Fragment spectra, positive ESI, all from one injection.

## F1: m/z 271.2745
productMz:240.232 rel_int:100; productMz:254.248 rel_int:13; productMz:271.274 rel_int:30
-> Assigned ions: 254.248 C16H32NO+, 240.232 C15H30NO+. Tentatively N-[3-(methylamino)propyl]dodecanamide, CCCCCCCCCCCC(=O)NCCCNC or a related isomer (C16H34N2O, [M+H]+). (p = 0.66). Observed at 516 s.
Candidates for C16H34N2O [M+H]+, with the chance of each: N-[3-(methylamino)propyl]dodecanamide, CCCCCCCCCCCC(=O)NCCCNC (66%) | other (34%)

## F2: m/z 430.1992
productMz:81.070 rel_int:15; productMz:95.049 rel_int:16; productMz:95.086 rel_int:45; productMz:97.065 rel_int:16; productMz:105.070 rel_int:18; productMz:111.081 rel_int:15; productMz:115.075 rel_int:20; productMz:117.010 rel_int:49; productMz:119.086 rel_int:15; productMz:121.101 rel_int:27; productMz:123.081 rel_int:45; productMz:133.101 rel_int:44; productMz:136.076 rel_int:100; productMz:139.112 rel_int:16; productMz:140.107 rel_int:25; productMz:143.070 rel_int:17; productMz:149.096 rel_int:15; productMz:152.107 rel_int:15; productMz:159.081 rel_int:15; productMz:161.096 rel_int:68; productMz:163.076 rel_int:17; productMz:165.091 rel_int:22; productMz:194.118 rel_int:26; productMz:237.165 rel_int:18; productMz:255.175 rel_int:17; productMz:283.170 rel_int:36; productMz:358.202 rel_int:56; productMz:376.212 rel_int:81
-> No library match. No formula scored well. Small ions: 136.076 C8H10NO+, 133.101 C10H13+, 95.086 C7H11+. Observed at 517 s.

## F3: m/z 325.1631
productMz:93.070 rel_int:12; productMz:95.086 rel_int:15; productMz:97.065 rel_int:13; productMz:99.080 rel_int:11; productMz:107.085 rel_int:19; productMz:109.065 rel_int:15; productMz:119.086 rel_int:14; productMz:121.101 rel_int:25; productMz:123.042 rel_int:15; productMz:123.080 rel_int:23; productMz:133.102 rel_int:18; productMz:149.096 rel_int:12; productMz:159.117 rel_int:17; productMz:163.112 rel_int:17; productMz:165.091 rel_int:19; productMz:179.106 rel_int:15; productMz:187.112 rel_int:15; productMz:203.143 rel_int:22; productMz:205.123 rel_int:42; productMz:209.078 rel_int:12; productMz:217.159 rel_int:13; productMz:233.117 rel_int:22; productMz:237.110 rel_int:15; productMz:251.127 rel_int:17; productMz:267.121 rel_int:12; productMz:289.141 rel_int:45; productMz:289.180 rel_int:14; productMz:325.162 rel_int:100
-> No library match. No formula scored well. Neutral losses: 2 H2O to 289.141, C6H10O4 to 179.106. Small ions: 133.102 C10H13+, 121.101 C9H13+, 107.085 C8H11+. Observed at 518 s.

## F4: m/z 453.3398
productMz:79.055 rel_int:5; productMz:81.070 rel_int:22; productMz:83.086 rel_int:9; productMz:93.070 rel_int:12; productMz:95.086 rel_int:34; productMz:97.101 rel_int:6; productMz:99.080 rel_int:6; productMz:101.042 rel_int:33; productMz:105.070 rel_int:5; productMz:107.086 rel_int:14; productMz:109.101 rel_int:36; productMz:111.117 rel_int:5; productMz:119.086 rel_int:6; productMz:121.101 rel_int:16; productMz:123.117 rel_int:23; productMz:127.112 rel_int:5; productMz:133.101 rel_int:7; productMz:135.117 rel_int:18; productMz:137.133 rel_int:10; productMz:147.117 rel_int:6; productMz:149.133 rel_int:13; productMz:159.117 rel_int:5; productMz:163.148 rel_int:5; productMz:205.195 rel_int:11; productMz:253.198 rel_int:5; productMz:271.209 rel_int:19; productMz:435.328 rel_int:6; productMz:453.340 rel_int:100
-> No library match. Tentative formulas, best first: C27H49O3S+, score 0.76. Small ions: 123.117 C9H15+, 109.101 C8H13+, 95.086 C7H11+. Observed at 521 s.

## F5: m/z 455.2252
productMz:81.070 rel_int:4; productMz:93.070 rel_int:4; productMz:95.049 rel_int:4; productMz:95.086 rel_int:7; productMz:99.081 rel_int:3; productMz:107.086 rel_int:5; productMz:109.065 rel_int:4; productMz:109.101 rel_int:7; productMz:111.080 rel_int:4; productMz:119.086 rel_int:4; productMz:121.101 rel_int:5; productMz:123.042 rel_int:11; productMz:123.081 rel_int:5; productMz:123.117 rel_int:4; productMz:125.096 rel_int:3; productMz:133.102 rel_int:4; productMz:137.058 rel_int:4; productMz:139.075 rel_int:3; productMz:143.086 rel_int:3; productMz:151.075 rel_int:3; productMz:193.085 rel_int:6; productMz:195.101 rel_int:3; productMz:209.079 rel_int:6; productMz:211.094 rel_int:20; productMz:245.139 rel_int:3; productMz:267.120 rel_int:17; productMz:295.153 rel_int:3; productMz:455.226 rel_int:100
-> Peaks explained: 267.120 C12H20NaO5+, 211.094 C9H16NaO4+, 123.042 C5H8NaO2+, 109.101 C8H13+. Ion formula probably C21H36NaO9+. (p = 0.57). Observed at 521 s.

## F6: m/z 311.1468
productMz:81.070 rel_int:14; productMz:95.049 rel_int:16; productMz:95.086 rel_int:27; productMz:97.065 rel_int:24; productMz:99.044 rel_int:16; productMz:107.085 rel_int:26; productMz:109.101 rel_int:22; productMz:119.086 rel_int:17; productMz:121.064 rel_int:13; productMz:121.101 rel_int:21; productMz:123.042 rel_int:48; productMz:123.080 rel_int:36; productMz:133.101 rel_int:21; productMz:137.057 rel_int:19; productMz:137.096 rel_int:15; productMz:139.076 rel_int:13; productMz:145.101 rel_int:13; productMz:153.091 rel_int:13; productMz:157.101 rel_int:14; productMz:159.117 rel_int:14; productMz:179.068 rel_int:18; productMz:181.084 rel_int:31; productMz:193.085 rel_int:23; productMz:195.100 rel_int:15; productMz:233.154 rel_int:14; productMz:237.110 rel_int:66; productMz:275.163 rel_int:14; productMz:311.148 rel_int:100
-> Peaks explained: 237.110 C11H18NaO4+, 181.084 C8H14NaO3+, 123.042 C5H8NaO2+, 107.085 C8H11+, 97.065 C6H9O+, 95.086 C7H11+. Ion formula probably C14H24NaO6+. (p = 0.77). Observed at 524 s.

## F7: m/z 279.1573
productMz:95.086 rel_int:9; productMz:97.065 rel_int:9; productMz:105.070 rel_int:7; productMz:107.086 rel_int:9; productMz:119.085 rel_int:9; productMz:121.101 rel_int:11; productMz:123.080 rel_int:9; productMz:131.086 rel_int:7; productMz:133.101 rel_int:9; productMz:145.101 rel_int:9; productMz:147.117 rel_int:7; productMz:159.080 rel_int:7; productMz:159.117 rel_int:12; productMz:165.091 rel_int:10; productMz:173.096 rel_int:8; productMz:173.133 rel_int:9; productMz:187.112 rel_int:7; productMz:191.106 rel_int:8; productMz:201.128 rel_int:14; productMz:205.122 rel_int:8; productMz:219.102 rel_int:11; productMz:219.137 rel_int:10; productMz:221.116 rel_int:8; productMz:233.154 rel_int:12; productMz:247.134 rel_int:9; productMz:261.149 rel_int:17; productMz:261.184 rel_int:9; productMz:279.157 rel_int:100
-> Ion formula probably C14H24NaO4+. This scan alone may not settle the call. (p = 0.72). Observed at 524 s.

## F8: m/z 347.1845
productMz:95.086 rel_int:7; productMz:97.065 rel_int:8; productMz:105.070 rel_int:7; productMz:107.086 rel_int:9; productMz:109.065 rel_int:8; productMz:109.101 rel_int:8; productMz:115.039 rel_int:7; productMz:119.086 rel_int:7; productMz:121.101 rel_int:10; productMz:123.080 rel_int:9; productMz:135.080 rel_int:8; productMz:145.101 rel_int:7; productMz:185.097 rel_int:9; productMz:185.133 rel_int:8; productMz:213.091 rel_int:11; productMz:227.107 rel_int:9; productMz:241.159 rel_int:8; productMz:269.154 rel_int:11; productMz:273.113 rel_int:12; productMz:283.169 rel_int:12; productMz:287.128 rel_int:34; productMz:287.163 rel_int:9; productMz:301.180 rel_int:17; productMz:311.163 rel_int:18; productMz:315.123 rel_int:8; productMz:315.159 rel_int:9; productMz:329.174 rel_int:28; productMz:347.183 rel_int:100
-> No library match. No formula scored well. Neutral losses: H2O to 329.174, 2 H2O to 311.163, CH2O2 to 301.180, CH2O2 + H2O to 283.169. Small ions: 121.101 C9H13+, 109.065 C7H9O+, 107.086 C8H11+. Observed at 524 s.

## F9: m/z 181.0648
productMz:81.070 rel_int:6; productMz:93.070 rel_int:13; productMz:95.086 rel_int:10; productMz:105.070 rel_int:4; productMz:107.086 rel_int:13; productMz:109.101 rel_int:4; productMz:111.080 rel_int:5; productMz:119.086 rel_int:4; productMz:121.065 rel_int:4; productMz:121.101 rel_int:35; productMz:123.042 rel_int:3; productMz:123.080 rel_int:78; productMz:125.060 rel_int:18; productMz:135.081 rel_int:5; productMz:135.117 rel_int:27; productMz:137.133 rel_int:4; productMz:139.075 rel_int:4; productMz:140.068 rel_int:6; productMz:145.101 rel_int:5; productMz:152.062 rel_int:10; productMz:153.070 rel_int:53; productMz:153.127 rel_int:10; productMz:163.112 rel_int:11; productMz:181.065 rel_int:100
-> Ion formula probably C13H9O+. Much of the strong signal is not assigned to this ion. Observed at 525 s.

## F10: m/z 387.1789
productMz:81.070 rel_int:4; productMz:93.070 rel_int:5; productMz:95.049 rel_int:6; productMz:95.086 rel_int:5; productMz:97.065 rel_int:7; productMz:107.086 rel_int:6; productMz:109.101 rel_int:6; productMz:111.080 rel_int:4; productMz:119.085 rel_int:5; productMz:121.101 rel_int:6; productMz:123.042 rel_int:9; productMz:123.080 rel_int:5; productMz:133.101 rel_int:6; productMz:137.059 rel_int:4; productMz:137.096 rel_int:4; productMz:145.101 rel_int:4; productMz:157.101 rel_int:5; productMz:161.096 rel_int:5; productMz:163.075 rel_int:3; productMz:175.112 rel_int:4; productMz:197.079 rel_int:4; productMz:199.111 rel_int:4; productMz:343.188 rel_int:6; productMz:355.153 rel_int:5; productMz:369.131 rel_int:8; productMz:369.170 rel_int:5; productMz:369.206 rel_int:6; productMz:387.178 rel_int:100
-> Ion formula probably C20H28NaO6+. This scan alone may not settle the call. (p = 0.80). Observed at 525 s.

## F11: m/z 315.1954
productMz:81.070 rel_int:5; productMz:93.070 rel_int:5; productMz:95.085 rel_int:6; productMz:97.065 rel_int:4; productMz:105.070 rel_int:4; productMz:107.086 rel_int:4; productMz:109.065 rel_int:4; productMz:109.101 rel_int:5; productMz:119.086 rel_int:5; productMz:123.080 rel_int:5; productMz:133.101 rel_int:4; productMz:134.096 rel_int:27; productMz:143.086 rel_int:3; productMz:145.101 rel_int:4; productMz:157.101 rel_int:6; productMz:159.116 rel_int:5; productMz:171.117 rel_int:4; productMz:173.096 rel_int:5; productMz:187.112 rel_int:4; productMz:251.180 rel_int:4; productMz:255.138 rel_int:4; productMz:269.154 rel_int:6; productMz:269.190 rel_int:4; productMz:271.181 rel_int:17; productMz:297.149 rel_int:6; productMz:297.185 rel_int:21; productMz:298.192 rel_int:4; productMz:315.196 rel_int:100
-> Peaks explained: 297.185 C20H25O2+, 269.154 C18H21O2+, 159.116 C12H15+, 157.101 C12H13+, 95.085 C7H11+, 93.070 C7H9+. Composition C20H27O3+; not identified further. (p = 1.00). Observed at 529 s.

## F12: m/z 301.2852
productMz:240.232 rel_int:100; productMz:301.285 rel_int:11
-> Likely formula C17H36N2O2 ([M+H]+, ion C17H37N2O2+). (p = 0.83). Observed at 532 s.
Candidates for C17H36N2O2 [M+H]+, with the chance of each: lauramidopropyl dimethylamine oxide, CCCCCCCCCCCC(=O)NCCC[N+](C)(C)[O-] (49%) | other (51%)

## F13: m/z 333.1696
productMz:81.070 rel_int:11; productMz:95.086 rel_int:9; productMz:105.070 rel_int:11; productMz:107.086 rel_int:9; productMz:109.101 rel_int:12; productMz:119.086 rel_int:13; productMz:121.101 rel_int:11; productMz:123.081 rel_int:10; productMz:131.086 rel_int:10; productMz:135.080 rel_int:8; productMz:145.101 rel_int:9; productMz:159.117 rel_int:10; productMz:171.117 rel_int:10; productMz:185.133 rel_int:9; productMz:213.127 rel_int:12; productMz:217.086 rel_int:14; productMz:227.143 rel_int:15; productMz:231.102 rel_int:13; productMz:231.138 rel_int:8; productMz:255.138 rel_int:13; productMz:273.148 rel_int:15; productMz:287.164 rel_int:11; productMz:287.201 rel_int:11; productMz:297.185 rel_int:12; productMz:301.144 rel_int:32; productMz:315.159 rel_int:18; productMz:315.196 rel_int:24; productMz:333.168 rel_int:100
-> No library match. No formula scored well. Neutral losses: H2O to 315.159, CH4O to 301.144, CH2O2 to 287.164, C2H4O2 to 273.148. Small ions: 121.101 C9H13+, 119.086 C9H11+, 109.101 C8H13+. Observed at 532 s.

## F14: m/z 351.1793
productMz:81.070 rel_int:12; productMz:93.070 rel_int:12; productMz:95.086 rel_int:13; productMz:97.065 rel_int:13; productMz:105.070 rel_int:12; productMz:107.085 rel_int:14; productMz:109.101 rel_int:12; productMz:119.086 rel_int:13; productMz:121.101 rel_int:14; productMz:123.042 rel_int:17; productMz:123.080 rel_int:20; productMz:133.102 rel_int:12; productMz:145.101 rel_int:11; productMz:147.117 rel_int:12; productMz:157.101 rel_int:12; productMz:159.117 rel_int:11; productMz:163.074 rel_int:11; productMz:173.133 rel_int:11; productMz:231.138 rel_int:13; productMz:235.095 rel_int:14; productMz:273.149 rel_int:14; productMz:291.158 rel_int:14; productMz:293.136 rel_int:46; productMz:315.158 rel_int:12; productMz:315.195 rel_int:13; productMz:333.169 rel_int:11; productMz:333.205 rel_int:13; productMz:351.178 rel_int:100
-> Likely formula C17H28O6 ([M+Na]+, ion C17H28NaO6+). This scan alone may not settle the call. (p = 0.74). Observed at 532 s.

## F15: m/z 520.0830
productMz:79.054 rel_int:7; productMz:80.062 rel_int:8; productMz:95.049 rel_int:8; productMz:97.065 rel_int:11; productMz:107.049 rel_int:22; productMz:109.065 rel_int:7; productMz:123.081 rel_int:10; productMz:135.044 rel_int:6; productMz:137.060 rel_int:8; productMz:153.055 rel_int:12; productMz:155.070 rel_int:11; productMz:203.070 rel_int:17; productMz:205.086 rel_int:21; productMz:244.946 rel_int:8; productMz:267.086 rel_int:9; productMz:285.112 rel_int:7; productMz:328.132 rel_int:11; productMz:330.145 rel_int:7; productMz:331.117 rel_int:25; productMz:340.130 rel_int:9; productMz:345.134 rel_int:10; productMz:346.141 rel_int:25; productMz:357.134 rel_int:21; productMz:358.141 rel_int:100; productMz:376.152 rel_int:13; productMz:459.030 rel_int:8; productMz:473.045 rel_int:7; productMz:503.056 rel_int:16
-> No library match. No formula scored well. Neutral losses: NH3 to 503.056. Small ions: 153.055 C8H9O3+, 107.049 C7H7O+, 97.065 C6H9O+. Observed at 534 s.

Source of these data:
Source given for the study: environmental samples
Instrument: Q Exactive
Preparation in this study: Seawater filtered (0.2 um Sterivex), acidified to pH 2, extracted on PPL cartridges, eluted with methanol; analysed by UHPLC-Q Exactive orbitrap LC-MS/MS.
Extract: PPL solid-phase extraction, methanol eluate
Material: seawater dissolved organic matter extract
Setting: dark incubation experiment
Time: initial
Study: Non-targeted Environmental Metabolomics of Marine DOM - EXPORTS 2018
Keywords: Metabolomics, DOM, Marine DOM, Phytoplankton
